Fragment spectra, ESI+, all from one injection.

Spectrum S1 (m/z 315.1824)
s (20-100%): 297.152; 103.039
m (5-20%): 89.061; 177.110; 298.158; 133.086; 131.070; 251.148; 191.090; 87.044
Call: Probably not a sample metabolite as such: magnesium adduct ion, MgC15H31O3S+. Retention 2.4 min.

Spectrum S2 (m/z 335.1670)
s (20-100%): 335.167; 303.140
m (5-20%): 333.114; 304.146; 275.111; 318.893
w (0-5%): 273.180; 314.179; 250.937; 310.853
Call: Neutral losses: CH4O to 303.140. Retention 2.5 min.

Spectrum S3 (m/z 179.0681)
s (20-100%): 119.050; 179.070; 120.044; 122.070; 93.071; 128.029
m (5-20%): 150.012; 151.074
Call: Ion formula probably C8H12NaO3+. Retention 2.0 min.
Peak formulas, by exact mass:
  93.071: C7H9+
  119.050: C8H7O+

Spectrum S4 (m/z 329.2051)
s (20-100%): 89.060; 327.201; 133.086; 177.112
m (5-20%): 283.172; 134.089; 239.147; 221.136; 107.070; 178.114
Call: Fragments with one fitting formula: 107.070 C4H11O3+, 89.060 C4H9O2+. Often a marker: 89.060 (polyethylene glycol unit); isomers are possible. Retention 2.5 min.

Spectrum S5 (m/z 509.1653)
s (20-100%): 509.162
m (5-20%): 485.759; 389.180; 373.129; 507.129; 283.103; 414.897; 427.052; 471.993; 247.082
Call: Ion formula probably C22H30NaO12+. This scan alone may not settle the call. Retention 2.5 min.

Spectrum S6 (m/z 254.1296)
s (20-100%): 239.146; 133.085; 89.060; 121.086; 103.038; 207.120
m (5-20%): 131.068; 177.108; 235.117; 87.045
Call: Unassigned. Retention 2.2 min.

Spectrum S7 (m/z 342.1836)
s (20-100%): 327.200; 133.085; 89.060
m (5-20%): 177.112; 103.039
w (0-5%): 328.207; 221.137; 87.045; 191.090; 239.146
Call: Probably not a sample metabolite as such: magnesium adduct ion, MgC18H28N3S+. Retention 2.5 min.

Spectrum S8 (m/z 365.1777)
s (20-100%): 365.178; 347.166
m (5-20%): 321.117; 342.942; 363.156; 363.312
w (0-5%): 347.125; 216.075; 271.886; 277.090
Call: Ion formula probably C21H22FN4O+. This scan alone may not settle the call. Retention 2.4 min.

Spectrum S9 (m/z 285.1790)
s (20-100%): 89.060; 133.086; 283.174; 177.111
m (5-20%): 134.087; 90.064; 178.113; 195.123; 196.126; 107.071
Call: Fragments with one fitting formula: 107.071 C4H11O3+, 89.060 C4H9O2+. Often a marker: 89.060 (polyethylene glycol unit); isomers are possible. Retention 2.4 min.

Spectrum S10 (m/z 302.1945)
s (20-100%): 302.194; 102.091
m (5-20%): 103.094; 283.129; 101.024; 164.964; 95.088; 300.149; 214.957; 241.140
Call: Composition C15H28NO5+; not identified further. This scan alone may not settle the call. Retention 2.1 min.

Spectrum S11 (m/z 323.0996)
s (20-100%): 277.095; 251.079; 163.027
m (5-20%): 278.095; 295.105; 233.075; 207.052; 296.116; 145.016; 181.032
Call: Tentatively CC(C)(C)c1onc(OCP(=O)(O)O)c1CC(N)C(=O)O (C11H19N2O7P, [M+H]+). This scan alone may not settle the call. Retention 2.2 min.
Possible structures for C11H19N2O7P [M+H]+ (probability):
  CC(C)(C)c1onc(OCP(=O)(O)O)c1CC(N)C(=O)O: 0.59
  something else: 0.41
Peak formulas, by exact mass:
  163.027: C4H8N2O3P+
  207.052: C6H12N2O4P+
  251.079: C8H16N2O5P+
  277.095: C10H18N2O5P+
  295.105: C10H20N2O6P+

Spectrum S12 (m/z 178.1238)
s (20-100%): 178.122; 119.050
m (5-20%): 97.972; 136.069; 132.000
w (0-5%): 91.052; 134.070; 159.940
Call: Composition C11H16NO+; not identified further. This scan alone may not settle the call. Retention 2.0 min.

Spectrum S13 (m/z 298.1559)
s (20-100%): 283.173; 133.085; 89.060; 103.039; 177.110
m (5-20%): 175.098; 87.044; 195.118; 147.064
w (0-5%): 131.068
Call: Fragments with one fitting formula: 89.060 C4H9O2+, 87.044 C4H7O2+. Often a marker: 89.060 (polyethylene glycol unit); isomers are possible. Retention 2.4 min.

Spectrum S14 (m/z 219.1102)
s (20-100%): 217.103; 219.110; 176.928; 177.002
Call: Ion formula probably C10H16N2NaO2+. Another ion of the same compound would help confirm this. Retention 1.7 min.

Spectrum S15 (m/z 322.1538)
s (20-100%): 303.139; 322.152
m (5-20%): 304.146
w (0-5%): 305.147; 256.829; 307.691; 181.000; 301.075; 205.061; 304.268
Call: Ion formula probably C19H20N3O2+. This scan alone may not settle the call. Retention 2.2 min.

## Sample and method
Source: Homo sapiens
Instrument: maXis
Study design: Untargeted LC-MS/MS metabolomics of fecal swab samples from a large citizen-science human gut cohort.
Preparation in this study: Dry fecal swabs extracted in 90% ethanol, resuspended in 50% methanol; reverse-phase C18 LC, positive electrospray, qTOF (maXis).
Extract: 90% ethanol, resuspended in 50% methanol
Material: feces
Project: AmericanGut3K dataset
